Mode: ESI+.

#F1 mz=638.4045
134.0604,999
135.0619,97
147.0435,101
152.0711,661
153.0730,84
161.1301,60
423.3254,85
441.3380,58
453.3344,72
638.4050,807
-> [M+H]+ of C38H55NO7; a weak lead is CNc1ccccc1C(=O)OC1CC2(C)C(O)CC3(C)C(C(=O)CC4C5(C)CCC(O)C(C)(CO)C5CCC43C)C2CC1(C)C=O or something close to it. Estimated probability 0.52. Retention 7.1 min.
Structure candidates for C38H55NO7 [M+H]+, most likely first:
CNc1ccccc1C(=O)OC1CC2(C)C(O)CC3(C)C(C(=O)CC4C5(C)CCC(O)C(C)(CO)C5CCC43C)C2CC1(C)C=O 0.30
CNc1ccccc1C(=O)OC1CC2(C)C(O)CC3(C)C4(C)CCC5C(C)(CO)C(O)CCC5(C)C4CC4OC43C2CC1(C)C=O 0.18
none of these 0.52
Fragment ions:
638.4050 C38H56NO7+ precursor
453.3344 C30H45O3+ (C8H11NO4 lost)
441.3380 C29H45O3+ (C9H11NO4 lost)
423.3254 C29H43O2+
152.0711 C8H10NO2+
147.0435 C9H7O2+
134.0604 C8H8NO+

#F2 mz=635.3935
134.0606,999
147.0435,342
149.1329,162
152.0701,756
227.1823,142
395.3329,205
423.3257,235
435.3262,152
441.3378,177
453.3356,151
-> Likely formula C39H54O7 ([M+H]+, ion C39H55O7+). Some main peaks are unassigned, so the spectrum may be mixed. Retention 7.1 min.

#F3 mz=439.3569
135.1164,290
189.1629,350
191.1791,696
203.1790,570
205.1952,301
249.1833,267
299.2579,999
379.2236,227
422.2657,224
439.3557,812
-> Ion formula C30H47O2+; adduct and structure open. Estimated probability 1.00. Retention 6.1 min.
Fragment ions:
439.3557 C30H47O2+ precursor
249.1833 C16H25O2+ (C14H22 lost)
205.1952 C15H25+
203.1790 C15H23+
191.1791 C14H23+
189.1629 C14H21+
135.1164 C10H15+

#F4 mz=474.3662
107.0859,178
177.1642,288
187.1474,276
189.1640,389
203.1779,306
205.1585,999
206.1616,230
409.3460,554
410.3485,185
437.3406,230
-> By mass alone: 107.0859 C8H11+. Tentative formulas, best first: C28H48N3O3+ 0.13. Retention 7.4 min.

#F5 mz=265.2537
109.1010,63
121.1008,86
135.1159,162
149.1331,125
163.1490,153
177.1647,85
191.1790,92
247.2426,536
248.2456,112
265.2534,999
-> Ion formula C18H33O+; adduct and structure open. Likely class: Fatty Acyls. Estimated probability 1.00. Retention 8.1 min.
Fragment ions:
265.2534 C18H33O+ precursor
247.2426 C18H31+ (H2O lost)
191.1790 C14H23+ (C4H10O lost)
177.1647 C13H21+ (C5H12O lost)
163.1490 C12H19+ (C6H14O lost)
149.1331 C11H17+ (C7H16O lost)
135.1159 C10H15+ (C8H18O lost)
121.1008 C9H13+ (C9H20O lost)
109.1010 C8H13+ (C10H20O lost)

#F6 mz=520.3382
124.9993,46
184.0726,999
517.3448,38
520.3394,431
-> Likely the lipid LPC 18:2 (C26H50NO7P, [M+H]+). Estimated probability 0.78. Retention 6.3 min.
Fragment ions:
520.3394 C26H51NO7P+ precursor
184.0726 C5H15NO4P+
124.9993 C2H6O4P+

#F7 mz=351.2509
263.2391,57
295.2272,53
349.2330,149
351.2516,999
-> Ion formula probably C19H36NaO4+. Retention 6.9 min.

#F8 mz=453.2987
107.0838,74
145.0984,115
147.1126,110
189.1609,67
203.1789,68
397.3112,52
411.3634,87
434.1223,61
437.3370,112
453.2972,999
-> Ion formula C27H42NaO4+; adduct and structure open. This ion alone may not settle the call. Retention 7.2 min.

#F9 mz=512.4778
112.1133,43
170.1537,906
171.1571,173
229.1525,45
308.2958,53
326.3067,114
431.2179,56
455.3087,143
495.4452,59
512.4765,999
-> Ion formula probably C30H62N3O3+. Estimated probability 0.67. Retention 7.8 min.
Fragment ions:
512.4765 C30H62N3O3+ precursor
326.3067 C20H40NO2+ (C10H22N2O lost)
308.2958 C20H38NO+
170.1537 C10H20NO+

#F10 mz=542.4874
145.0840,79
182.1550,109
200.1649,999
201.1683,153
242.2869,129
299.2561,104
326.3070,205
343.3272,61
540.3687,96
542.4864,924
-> Ion formula probably C31H64N3O4+. Estimated probability 0.58. Retention 7.6 min.
Fragment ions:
542.4864 C31H64N3O4+ precursor
326.3070 C20H40NO2+
200.1649 C11H22NO2+

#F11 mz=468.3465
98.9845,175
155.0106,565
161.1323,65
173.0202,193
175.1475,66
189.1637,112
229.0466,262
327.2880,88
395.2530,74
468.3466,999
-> By mass alone: 161.1323 C12H17+. Retention 7.3 min.

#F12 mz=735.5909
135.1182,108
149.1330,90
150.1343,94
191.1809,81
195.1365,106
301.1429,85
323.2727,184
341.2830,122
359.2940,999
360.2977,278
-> [M+H]+ of C48H78O5; a weak lead is CC(CCC(=O)OC1CCC2(C)C(CCC3C2CCC2(C)C(C(C)CCC(=O)O)CCC32)C1)C1CCC2C3CCC4CC(O)CCC4(C)C3CCC12C or something close to it. Estimated probability 0.51. Retention 7.7 min.
Structure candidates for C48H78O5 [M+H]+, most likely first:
CC(CCC(=O)OC1CCC2(C)C(CCC3C2CCC2(C)C(C(C)CCC(=O)O)CCC32)C1)C1CCC2C3CCC4CC(O)CCC4(C)C3CCC12C 0.25
CC(CCC(=O)OC(=O)CCC(C)C1CCC2C3CCC4CC(O)CCC4(C)C3CCC12C)C1CCC2C3CCC4CC(O)CCC4(C)C3CCC12C 0.04
none of these 0.71
Fragment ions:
359.2940 C24H39O2+
341.2830 C24H37O+
323.2727 C24H35+
301.1429 C18H21O4+
149.1330 C11H17+

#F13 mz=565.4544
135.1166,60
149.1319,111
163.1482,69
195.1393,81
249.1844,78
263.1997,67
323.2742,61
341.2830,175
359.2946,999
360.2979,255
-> By mass alone: 163.1482 C12H19+, 149.1319 C11H17+, 135.1166 C10H15+. Retention 7.7 min.

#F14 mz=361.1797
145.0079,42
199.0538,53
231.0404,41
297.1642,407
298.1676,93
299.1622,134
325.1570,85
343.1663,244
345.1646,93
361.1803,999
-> Mass differences fit 2 H2O to 325.1570, CH2O2 + H2O to 297.1642. Tentative formulas, best first: C16H29N2O5S+ 0.50. The first would be C16H28N2O5S as [M+H]+. Assuming C16H29N2O5S+: main product ions: 343.1663 C16H27N2O4S+, 325.1570 C16H25N2O3S+, 297.1642 C15H25N2O2S+, 199.0538 C8H11N2O2S+. Retention 7.5 min.

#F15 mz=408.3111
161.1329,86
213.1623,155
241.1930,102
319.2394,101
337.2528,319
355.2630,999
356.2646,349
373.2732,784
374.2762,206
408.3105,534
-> Tentatively 3a,7k-chenodeoxy-cholic-acid, CC(CCC(=O)O)C1CCC2C3C(=O)CC4CC(O)CCC4(C)C3CCC12C (C24H38O4, [M+NH4]+). Likely class: Steroids and steroid derivatives. A better scan would help confirm this. Estimated probability 0.56. Retention 6.1 min.
Structure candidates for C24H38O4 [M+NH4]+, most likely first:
3a,7k-chenodeoxy-cholic-acid, CC(CCC(=O)O)C1CCC2C3C(=O)CC4CC(O)CCC4(C)C3CCC12C 0.56
12alpha-hydroxy-3-oxo-5beta-cholan-24-oate, CC(CCC(=O)O)C1CCC2C3CCC4CC(=O)CCC4(C)C3CC(O)C12C 0.16
CC(CCC(=O)O)C1CCC2C3CC(=O)C4CC(O)CCC4(C)C3CCC12C 0.04
none of these 0.24
Fragment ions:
408.3105 C24H42NO4+ precursor
373.2732 C24H37O3+ (H2O + NH3 lost)
355.2630 C24H35O2+ (2 H2O + NH3 lost)
337.2528 C24H33O+ (H9NO3 lost)
213.1623 C16H21+ (C8H21NO4 lost)
161.1329 C12H17+

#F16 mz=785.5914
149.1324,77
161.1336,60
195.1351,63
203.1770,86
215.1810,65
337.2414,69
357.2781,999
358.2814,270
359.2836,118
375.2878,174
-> Ion formula C48H81O8+; adduct and structure open. A better scan would help confirm this. Estimated probability 0.97. Retention 5.9 min.
Fragment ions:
375.2878 C24H39O3+
357.2781 C24H37O2+
149.1324 C11H17+

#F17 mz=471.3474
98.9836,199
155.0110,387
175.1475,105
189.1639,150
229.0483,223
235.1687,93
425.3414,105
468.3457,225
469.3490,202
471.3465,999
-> Ion formula C30H47O4+; adduct and structure open. Retention 7.3 min.

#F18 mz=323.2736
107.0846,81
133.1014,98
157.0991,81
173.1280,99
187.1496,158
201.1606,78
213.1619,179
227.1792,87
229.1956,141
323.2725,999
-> Ion formula C24H35+; adduct and structure open. This ion alone may not settle the call. Retention 7.8 min.

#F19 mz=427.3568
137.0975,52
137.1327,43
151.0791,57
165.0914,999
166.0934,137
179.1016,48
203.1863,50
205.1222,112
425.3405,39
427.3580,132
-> Likely formula C29H46O2 ([M+H]+, ion C29H47O2+). Likely class: Prenol lipids. Estimated probability 0.75. Retention 8.3 min.
Structure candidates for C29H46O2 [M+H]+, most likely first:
CC(C)=CCCC(C)=CCCC(C)CCCC1(C)CCc2c(C)c(O)c(C)c(C)c2O1 0.30
CC(C)=CCCC(C)=CCCC(C)=CCCC(C)CCc1c(C)c(O)c(C)c(C)c1O 0.08
none of these 0.62
Fragment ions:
427.3580 C29H47O2+ precursor
205.1222 C13H17O2+
165.0914 C10H13O2+
137.1327 C10H17+

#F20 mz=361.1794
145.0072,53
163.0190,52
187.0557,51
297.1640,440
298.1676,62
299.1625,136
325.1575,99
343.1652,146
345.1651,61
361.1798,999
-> Mass differences fit 2 H2O to 325.1575, CH2O2 + H2O to 297.1640. Retention 7.5 min.

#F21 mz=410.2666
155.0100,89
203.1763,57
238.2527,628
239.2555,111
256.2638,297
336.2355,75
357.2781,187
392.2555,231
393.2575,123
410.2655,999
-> Likely the lipid LPE O-14:1 (C19H40NO6P, [M+H]+). Estimated probability 0.78. Retention 5.9 min.
Fragment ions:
410.2655 C19H41NO6P+ precursor
392.2555 C19H39NO5P+ (H2O lost)
256.2638 C16H34NO+ (C3H7O5P lost)
238.2527 C16H32N+ (C3H9O6P lost)
155.0100 C3H8O5P+

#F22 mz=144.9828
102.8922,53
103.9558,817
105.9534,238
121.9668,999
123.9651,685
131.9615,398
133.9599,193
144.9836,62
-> Likely inorganic or metal-containing ion. Estimated probability 0.80. Retention 6.5 min.

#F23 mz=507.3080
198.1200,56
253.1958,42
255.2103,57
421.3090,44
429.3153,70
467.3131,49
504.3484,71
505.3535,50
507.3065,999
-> Ion formula C30H44NaO5+; adduct and structure open. This ion alone may not settle the call. Retention 7.2 min.

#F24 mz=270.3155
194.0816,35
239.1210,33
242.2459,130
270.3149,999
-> Ion formula probably C18H40N+. Retention 8.3 min.

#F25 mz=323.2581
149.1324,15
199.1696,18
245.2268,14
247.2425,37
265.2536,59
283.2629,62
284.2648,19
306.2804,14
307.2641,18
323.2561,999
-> Ion formula probably C18H36NaO3+. Estimated probability 0.85. Retention 8.1 min.
Fragment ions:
323.2561 C18H36NaO3+ precursor
283.2629 C18H35O2+ (HNaO lost)
265.2536 C18H33O+ (H3NaO2 lost)
247.2425 C18H31+ (H5NaO3 lost)
245.2268 C18H29+ (H7NaO3 lost)
199.1696 C12H23O2+ (C6H13NaO lost)
149.1324 C11H17+ (C7H19NaO3 lost)

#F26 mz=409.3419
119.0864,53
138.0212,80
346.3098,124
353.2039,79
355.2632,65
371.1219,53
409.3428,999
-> Ion formula C24H45N2O3+; adduct and structure open. A better scan would help confirm this. Retention 6.3 min.

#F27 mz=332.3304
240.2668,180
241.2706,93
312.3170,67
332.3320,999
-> Ion formula C23H42N+; adduct and structure open. Retention 7.9 min.

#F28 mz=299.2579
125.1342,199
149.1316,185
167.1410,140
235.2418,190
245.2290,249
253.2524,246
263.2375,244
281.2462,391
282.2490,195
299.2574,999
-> Ion formula C18H35O3+; adduct and structure open. A better scan would help confirm this. Retention 8.2 min.

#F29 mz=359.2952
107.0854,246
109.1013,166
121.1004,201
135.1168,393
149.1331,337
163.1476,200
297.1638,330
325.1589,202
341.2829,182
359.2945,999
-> Tentatively Lithocholic acid, CC(CCC(=O)O)C1CCC2C3CCC4CC(O)CCC4(C)C3CCC12C (C24H40O3, [M+H-H2O]+). Likely class: Steroids and steroid derivatives. Estimated probability 0.50. Retention 7.6 min.
Structure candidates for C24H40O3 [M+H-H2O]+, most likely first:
Lithocholic acid, CC(CCC(=O)O)C1CCC2C3CCC4CC(O)CCC4(C)C3CCC12C 0.50
CC(CCC(=O)O)C1CCC2C3CCC4(O)CCCCC4(C)C3CCC12C 0.04
CC(CCC(=O)O)C1CCC2C3CCC4CCCC(O)C4(C)C3CCC12C 0.04
none of these 0.42
Fragment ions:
359.2945 C24H39O2+ precursor
341.2829 C24H37O+ (H2O lost)
163.1476 C12H19+ (C12H20O2 lost)
149.1331 C11H17+
135.1168 C10H15+
121.1004 C9H13+
109.1013 C8H13+
107.0854 C8H11+

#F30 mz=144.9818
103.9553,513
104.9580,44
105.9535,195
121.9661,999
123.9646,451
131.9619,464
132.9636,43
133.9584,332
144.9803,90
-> Likely inorganic or metal-containing ion. Estimated probability 0.80. Retention 8.2 min.

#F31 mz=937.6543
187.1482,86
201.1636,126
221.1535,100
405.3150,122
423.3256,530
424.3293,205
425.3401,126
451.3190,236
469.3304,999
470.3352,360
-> Ion formula probably C60H89O8+. Estimated probability 0.70. Retention 6.6 min.
Fragment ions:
469.3304 C30H45O4+
451.3190 C30H43O3+
425.3401 C29H45O2+
423.3256 C29H43O2+
405.3150 C29H41O+
221.1535 C14H21O2+
201.1636 C15H21+
187.1482 C14H19+

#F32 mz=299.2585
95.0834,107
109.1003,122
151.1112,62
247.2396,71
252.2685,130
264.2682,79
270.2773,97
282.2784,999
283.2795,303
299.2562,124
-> Ion formula probably C18H35O3+. A better scan would help confirm this. Some main peaks are unassigned, so the spectrum may be mixed. Retention 6.2 min.

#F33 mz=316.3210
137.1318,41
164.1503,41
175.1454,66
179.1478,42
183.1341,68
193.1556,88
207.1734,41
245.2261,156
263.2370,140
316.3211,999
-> Ion formula probably C19H42NO2+. This ion alone may not settle the call. Retention 7.6 min.

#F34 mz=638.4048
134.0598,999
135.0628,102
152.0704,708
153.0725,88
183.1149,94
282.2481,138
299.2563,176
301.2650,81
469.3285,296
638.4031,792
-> Ion formula probably C38H56NO7+. Likely class: Prenol lipids. Estimated probability 0.86. Retention 6.4 min.
Fragment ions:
638.4031 C38H56NO7+ precursor
469.3285 C30H45O4+ (C8H11NO3 lost)
299.2563 C18H35O3+
152.0704 C8H10NO2+
134.0598 C8H8NO+

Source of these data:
Sample origin: Homo sapiens
Acquired on: maXis
Study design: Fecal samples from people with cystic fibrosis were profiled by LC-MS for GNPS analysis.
Material: feces
Clinical group: cystic fibrosis
Dataset: CF Fecal study
Keywords: cystic fibrosis, fecal
Accession: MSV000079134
